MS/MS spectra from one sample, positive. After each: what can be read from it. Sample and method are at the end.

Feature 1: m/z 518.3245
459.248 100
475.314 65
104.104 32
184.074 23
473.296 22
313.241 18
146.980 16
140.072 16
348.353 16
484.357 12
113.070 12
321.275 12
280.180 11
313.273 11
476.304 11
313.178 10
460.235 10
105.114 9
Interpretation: Ion formula probably C24H50NNaO7P+. This ion alone may not settle the call. Observed at 5.2 min.

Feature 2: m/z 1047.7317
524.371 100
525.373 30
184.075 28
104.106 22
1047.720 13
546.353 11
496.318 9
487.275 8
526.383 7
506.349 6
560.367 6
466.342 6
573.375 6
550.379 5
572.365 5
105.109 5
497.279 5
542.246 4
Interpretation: The ion is C52H109N2O14P2+. This ion alone may not settle the call. Some main peaks are unassigned, so the spectrum may be mixed. Observed at 4.7 min.

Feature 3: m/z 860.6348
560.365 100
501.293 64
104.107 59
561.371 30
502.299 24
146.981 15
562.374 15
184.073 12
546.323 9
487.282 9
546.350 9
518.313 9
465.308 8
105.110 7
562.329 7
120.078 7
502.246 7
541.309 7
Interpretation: Fragments with one fitting formula: 104.107 C5H14NO+. Often a marker: 104.107 (choline); isomers are possible. Observed at 4.6 min.

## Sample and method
Sample origin: Mus musculus
MS platform: impact
This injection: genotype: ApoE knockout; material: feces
Dataset: ApoE-Knockout Mice Hypoxia Antibiotics
